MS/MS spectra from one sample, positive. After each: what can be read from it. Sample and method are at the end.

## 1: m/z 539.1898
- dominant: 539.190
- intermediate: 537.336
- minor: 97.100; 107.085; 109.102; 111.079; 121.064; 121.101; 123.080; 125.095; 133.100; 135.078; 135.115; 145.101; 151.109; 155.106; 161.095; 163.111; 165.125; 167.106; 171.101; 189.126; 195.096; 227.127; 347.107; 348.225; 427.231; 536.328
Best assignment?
By mass alone: 145.101 C11H13+, 121.101 C9H13+, 109.102 C8H13+, 107.085 C8H11+, 97.100 C7H13+. No formula scored well. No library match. Retention 7.0 min.

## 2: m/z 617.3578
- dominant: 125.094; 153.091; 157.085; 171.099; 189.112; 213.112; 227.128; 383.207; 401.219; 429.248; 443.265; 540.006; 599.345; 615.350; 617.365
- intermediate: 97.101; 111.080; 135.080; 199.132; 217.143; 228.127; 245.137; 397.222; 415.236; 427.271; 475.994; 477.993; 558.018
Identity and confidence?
Losses from the precursor: H2O to 599.345. By mass alone: 97.101 C7H13+. No formula scored well. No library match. Retention 7.1 min.

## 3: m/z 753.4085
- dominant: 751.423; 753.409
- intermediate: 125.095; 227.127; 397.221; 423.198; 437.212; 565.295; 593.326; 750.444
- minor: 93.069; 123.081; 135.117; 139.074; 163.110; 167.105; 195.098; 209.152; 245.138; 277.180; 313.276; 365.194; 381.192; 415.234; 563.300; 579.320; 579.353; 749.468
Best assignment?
By mass alone: 135.117 C10H15+, 123.081 C8H11O+. No formula scored well. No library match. Retention 7.1 min.

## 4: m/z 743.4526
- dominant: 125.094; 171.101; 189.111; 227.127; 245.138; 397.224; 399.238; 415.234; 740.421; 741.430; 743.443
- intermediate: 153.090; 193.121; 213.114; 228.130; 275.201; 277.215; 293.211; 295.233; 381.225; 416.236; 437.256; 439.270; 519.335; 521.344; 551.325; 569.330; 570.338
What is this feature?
No formula scored well. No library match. Retention 7.1 min.

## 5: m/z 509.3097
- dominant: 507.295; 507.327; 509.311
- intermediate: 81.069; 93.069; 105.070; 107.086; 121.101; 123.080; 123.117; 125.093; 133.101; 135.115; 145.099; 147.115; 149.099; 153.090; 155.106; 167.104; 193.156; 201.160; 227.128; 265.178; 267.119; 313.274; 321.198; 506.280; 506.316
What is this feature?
By mass alone: 133.101 C10H13+, 123.117 C9H15+, 121.101 C9H13+, 107.086 C8H11+, 105.070 C8H9+. No formula scored well. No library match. Retention 7.1 min.

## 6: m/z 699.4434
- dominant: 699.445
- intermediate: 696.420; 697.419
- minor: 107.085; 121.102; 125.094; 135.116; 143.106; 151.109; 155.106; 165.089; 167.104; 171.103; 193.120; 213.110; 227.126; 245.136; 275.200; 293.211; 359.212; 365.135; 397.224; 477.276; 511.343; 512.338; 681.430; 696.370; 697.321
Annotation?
By mass alone: 135.116 C10H15+, 107.085 C8H11+. Ranked ion formulas (unconfirmed): C43H57F2N4O2+ 0.16. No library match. Retention 7.2 min.

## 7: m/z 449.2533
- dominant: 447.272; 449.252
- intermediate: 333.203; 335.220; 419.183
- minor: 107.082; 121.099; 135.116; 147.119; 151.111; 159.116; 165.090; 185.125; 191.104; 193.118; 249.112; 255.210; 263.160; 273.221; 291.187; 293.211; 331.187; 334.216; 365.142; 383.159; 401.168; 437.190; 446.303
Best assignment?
Losses from the precursor: C6H8O6 to 273.221. By mass alone: 159.116 C12H15+. No formula scored well. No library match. Retention 7.2 min.

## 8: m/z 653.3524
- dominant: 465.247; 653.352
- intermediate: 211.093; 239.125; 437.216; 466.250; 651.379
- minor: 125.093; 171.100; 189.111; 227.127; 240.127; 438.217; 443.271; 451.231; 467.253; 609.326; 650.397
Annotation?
Best ion formula, uncertain: C32H54NaO12+. Confidence 0.57. Retention 7.2 min.
Assigned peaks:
- 653.352 = C32H54NaO12+ (precursor)
- 465.247 = C25H37O8+
- 443.271 = C25H40NaO5+
- 437.216 = C23H33O8+
- 227.127 = C12H19O4+
- 189.111 = C9H17O4+
- 171.100 = C9H15O3+

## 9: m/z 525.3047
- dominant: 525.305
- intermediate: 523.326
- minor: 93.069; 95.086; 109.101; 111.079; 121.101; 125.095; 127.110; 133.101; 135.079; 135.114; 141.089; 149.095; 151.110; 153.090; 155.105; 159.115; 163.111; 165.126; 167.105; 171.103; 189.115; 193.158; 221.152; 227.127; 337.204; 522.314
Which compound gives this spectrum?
By mass alone: 133.101 C10H13+, 121.101 C9H13+, 109.101 C8H13+, 95.086 C7H11+, 93.069 C7H9+. No formula scored well. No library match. Retention 7.3 min.

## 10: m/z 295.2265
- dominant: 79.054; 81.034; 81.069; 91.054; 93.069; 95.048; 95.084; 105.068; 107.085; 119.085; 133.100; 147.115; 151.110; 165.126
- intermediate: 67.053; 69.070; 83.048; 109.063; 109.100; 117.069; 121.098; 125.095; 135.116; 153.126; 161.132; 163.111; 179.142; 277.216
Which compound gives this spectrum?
Tentatively the lipid FA 18:3;O (C18H30O3, [M+H]+). Confidence 0.52. Retention 7.3 min.
Assigned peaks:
- 277.216 = C18H29O2+ (loss of H2O)
- 179.142 = C12H19O+
- 165.126 = C11H17O+
- 163.111 = C11H15O+
- 161.132 = C12H17+
- 153.126 = C10H17O+
- 151.110 = C10H15O+
- 147.115 = C11H15+
- 135.116 = C10H15+
- 133.100 = C10H13+
- 125.095 = C8H13O+
- 119.085 = C9H11+
- 117.069 = C9H9+
- 109.100 = C8H13+
- 109.063 = C7H9O+
- 107.085 = C8H11+
- 105.068 = C8H9+
- 95.084 = C7H11+
- 95.048 = C6H7O+
- 93.069 = C7H9+
- 91.054 = C7H7+
- 83.048 = C5H7O+
- 81.069 = C6H9+
- 81.034 = C5H5O+
- 79.054 = C6H7+
- 69.070 = C5H9+
- 67.053 = C5H7+

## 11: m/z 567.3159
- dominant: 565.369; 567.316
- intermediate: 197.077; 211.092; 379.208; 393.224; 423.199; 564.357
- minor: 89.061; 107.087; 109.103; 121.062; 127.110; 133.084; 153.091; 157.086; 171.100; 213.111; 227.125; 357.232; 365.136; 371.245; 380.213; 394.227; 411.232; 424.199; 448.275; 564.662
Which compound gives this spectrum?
Best ion formula, uncertain: C28H48NaO10+. Confidence 0.68. Retention 7.4 min.
Assigned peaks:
- 567.316 = C28H48NaO10+ (precursor)
- 423.199 = C20H32NaO8+
- 365.136 = C13H26NaO10+
- 213.111 = C11H17O4+
- 211.092 = C9H16NaO4+
- 157.086 = C8H13O3+
- 153.091 = C9H13O2+
- 133.084 = C6H13O3+
- 127.110 = C8H15O+

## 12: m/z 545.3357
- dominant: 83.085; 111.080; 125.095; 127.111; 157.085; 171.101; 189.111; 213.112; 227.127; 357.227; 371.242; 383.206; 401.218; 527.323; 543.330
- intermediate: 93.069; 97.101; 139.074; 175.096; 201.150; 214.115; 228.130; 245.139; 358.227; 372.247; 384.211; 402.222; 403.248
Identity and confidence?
Losses from the precursor: H2O to 527.323. By mass alone: 97.101 C7H13+, 83.085 C6H11+. Ranked ion formulas (unconfirmed): C28H49O10+ 0.35; C34H45N2O4+ 0.15; C27H50N2O7P+ 0.13. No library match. Retention 7.4 min.

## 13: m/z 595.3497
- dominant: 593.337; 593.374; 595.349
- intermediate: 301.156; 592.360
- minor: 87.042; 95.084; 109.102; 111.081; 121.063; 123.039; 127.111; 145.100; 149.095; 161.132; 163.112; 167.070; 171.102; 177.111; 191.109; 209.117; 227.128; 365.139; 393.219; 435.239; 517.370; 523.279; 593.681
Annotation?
By mass alone: 145.100 C11H13+, 111.081 C7H11O+, 109.102 C8H13+, 87.042 C4H7O2+. No formula scored well. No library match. Retention 7.4 min.

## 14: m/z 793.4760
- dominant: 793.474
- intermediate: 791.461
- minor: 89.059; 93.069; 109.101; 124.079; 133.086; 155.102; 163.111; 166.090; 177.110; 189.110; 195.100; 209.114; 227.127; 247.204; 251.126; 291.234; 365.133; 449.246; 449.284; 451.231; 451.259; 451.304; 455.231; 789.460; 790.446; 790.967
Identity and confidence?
By mass alone: 109.101 C8H13+, 89.059 C4H9O2+. No formula scored well. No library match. Retention 7.4 min.

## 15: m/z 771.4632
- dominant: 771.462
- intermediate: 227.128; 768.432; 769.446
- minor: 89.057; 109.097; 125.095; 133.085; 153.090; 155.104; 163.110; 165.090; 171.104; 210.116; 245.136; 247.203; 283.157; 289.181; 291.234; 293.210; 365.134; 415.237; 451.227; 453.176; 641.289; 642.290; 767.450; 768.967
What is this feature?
By mass alone: 89.057 C4H9O2+. No formula scored well. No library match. Retention 7.4 min.

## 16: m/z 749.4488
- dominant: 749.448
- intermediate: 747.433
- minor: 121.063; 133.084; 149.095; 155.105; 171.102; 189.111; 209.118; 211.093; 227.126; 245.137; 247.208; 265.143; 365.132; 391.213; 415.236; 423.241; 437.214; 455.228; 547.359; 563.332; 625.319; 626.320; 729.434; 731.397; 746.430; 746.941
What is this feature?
Best ion formula, uncertain: C41H65O12+. A better scan would help confirm this. Retention 7.4 min.

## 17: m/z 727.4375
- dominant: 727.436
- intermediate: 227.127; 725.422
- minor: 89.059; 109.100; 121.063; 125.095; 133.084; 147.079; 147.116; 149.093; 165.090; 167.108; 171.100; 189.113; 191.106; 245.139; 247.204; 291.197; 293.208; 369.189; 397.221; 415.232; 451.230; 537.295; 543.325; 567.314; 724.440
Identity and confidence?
By mass alone: 147.116 C11H15+, 89.059 C4H9O2+. No formula scored well. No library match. Retention 7.4 min.

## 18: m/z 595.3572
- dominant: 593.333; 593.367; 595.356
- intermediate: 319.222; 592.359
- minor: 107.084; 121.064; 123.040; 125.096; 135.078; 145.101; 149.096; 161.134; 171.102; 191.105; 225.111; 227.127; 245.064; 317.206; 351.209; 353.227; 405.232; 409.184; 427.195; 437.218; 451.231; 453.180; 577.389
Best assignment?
No formula scored well. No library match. Retention 7.5 min.

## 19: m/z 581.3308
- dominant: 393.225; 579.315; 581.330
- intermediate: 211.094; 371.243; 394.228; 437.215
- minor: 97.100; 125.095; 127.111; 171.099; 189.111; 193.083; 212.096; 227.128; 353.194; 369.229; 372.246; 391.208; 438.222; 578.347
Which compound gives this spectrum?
Composition C29H50NaO10+; not identified further. Likely class: Glycerolipids. Confidence 0.97. Retention 7.6 min.
Assigned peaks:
- 581.330 = C29H50NaO10+ (precursor)
- 437.215 = C21H34NaO8+
- 391.208 = C20H32NaO6+
- 371.243 = C20H35O6+
- 227.128 = C12H19O4+
- 189.111 = C9H17O4+
- 127.111 = C8H15O+
- 125.095 = C8H13O+
- 97.100 = C7H13+

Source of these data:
Organism or sample type: Homo sapiens
MS platform: maXis
Study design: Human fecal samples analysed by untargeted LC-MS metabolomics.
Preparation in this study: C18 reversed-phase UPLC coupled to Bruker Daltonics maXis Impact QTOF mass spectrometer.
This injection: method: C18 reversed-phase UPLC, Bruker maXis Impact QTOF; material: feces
Project: ONR - Human- QTOF
MassIVE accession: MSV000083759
